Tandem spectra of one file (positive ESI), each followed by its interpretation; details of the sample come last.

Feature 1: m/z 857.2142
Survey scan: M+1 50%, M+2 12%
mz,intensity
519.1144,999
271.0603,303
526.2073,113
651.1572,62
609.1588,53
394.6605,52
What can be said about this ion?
Tentative composition C40H41O21+. (p = 0.59). tR 51.9 min. CE 35.
Peak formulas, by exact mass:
- 651.1572 = C29H31O17+
- 609.1588 = C31H29O13+
- 519.1144 = C24H23O13+
- 271.0603 = C15H11O5+

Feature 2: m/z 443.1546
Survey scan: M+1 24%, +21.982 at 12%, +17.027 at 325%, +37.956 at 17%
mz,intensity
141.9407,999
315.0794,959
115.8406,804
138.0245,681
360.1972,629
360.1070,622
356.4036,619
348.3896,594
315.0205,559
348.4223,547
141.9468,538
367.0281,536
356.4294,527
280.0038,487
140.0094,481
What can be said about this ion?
Tentative composition C20H27O11+. This ion alone may not settle the call. Some main peaks are unassigned, so the spectrum may be mixed. tR 52.0 min. CE 35.

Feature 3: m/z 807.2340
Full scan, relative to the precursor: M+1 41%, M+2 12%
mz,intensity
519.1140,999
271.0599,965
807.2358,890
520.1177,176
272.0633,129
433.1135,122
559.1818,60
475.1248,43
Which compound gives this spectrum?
Tentative composition C37H43O20+. (p = 0.58). tR 54.3 min. CE 35.
Peak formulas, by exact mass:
- 807.2358 = precursor
- 559.1818 = C28H31O12+
- 519.1140 = C24H23O13+
- 475.1248 = C23H23O11+
- 433.1135 = C21H21O10+
- 271.0599 = C15H11O5+

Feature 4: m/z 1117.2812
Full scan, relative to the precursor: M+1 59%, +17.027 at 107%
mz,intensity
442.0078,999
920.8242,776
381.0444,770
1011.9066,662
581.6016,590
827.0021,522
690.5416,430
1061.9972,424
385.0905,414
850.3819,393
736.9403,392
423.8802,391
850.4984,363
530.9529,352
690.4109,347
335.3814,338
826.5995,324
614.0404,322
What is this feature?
Tentative composition C54H53O26+. Some main peaks are unassigned, so the spectrum may be mixed. tR 56.2 min. CE 35.

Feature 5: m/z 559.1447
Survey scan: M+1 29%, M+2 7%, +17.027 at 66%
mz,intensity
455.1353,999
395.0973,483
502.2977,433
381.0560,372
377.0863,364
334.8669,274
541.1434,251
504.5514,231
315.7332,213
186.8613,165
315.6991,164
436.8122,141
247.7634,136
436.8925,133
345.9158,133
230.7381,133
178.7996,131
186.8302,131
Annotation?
Tentative composition C27H27O13+. This scan alone may not settle the call. Some main peaks are unassigned, so the spectrum may be mixed. tR 56.8 min. CE 35.

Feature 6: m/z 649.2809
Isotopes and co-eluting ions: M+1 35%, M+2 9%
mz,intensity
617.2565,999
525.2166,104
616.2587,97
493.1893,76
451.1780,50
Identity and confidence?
Precursor loses CH4O to 617.2565. Candidate ion formulas, none certain: C28H45N2O15+ 0.35. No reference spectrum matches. tR 60.5 min. CE 35.

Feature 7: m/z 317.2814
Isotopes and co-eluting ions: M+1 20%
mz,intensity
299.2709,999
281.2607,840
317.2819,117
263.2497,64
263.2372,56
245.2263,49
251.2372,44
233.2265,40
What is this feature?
Precursor loses H2O to 299.2709, 2 H2O to 281.2607. No confident formula. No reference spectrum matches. tR 64.3 min. CE 35.

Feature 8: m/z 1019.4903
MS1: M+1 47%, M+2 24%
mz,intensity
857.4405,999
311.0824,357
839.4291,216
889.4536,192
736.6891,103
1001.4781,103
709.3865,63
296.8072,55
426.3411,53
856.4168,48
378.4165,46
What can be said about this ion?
Precursor loses H2O to 1001.4781, C6H10O5 to 857.4405, C6H12O6 to 839.4291. No confident formula. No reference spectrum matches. tR 66.3 min. CE 35.

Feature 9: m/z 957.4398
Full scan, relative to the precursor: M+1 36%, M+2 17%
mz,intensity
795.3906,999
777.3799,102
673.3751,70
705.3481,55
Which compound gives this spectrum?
Precursor loses C6H10O5 to 795.3906, C6H12O6 to 777.3799. No confident formula. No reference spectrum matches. tR 67.2 min. CE 35.

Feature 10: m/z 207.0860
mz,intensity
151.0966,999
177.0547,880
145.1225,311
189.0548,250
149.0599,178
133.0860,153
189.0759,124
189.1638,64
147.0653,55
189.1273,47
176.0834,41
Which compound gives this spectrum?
Tentative composition C8H15O6+. The call may need more than this one scan. Some main peaks are unassigned, so the spectrum may be mixed. tR 67.7 min. CE 35.

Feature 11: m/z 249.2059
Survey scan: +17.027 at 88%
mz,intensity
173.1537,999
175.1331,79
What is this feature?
Candidate ion formulas, none certain: C13H29O4+ 0.34. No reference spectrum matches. tR 68.0 min. CE 35.

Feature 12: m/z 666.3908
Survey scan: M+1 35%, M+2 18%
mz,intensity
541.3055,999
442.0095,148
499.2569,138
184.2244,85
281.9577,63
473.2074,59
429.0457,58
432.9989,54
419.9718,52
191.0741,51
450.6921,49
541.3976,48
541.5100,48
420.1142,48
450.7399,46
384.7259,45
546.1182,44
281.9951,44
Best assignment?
Candidate ion formulas, none certain: C32H62NO9P2+ 0.17. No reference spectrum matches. tR 68.3 min. CE 35.

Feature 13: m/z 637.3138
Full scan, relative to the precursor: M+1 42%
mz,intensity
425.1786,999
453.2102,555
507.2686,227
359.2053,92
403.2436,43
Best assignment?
Candidate ion formulas, none certain: C38H47F2O4S+ 0.22. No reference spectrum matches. tR 70.1 min. CE 35.

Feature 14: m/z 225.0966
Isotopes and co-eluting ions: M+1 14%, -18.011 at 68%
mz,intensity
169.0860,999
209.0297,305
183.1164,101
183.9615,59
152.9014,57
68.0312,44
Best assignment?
Tentative composition C8H17O7+. This ion alone may not settle the call. Some main peaks are unassigned, so the spectrum may be mixed. tR 71.0 min. CE 35.

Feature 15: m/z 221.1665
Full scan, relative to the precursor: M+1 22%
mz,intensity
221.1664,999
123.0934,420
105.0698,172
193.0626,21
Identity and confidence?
Candidate ion formulas, none certain: C11H26O2P+ 0.17. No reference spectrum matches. tR 76.1 min. CE 35.

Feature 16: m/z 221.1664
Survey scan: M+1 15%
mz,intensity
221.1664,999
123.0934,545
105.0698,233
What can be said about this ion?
Candidate ion formulas, none certain: C11H26O2P+ 0.18. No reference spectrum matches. tR 76.9 min. CE 35.

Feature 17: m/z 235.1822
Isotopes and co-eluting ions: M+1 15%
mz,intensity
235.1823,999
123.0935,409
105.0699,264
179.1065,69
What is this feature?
Candidate ion formulas, none certain: C12H28O2P+ 0.21. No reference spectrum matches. tR 80.1 min. CE 35.

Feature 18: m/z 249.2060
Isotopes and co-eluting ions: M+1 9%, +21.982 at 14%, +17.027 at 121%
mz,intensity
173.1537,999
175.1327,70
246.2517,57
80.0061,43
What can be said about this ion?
Tentative composition C13H29O4+. This scan alone may not settle the call. (p = 0.70). tR 80.3 min. CE 35.
Peak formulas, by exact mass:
- 175.1327 = C9H19O3+ loss of C4H10O
- 173.1537 = C10H21O2+ loss of C3H8O2

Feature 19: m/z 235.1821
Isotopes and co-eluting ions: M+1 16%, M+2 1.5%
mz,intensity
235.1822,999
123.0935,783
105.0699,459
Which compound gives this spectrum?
Candidate ion formulas, none certain: C12H28O2P+ 0.16. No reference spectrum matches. tR 80.6 min. CE 35.

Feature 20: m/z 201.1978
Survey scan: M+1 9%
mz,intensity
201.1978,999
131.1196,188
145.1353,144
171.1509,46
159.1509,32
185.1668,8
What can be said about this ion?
Precursor loses C3H6 to 159.1509, C4H8 to 145.1353. No confident formula. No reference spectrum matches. tR 81.4 min. CE 35.

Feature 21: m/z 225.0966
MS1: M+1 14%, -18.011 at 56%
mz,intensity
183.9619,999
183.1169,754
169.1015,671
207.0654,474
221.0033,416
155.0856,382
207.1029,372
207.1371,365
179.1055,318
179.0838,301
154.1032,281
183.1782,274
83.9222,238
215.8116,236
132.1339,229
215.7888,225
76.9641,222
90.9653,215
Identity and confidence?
No confident formula. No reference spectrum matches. tR 81.9 min. CE 35.

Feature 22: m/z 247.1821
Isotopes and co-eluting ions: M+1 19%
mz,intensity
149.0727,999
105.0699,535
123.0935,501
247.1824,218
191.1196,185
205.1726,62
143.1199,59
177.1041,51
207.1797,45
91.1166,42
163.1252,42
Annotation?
Precursor loses C4H8 to 191.1196. Candidate ion formulas, none certain: C13H28O2P+ 0.71. The first would be C13H27O2P as [M+H]+. Under C13H28O2P+: fragment formulas: 191.1196 C9H20O2P+, 177.1041 C8H18O2P+, 149.0727 C6H14O2P+. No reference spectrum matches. tR 82.5 min. CE 35.

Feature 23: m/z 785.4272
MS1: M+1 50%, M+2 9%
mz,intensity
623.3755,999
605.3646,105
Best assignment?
Precursor loses C6H10O5 to 623.3755, C6H12O6 to 605.3646. No confident formula. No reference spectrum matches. tR 83.1 min. CE 35.

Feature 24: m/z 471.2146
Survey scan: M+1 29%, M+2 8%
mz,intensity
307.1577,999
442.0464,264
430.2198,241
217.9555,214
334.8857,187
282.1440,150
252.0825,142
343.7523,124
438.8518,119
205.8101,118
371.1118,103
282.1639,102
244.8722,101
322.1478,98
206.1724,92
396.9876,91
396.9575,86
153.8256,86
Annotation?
Tentative composition C25H36KO6+. This ion alone may not settle the call. Some main peaks are unassigned, so the spectrum may be mixed. tR 84.1 min. CE 35.

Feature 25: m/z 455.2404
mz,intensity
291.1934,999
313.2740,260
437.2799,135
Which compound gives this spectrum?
Tentative composition C25H36NaO6+. (p = 0.89) The spectrum may be mixed. tR 84.1 min. CE 35.
Peak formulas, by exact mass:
- 291.1934 = C16H28NaO3+

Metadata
Listed for the study as a whole: Petroselinum crispum, blank sample
Mass spectrometer: LTQ-FT (Thermo Fisher Scientific)
Sample: tissue: shoot; cultivar: Paramount; organism: Petroselinum crispum; treatment: greenhouse grown, 15N labeled
Project: LC-MS analysis of parsley
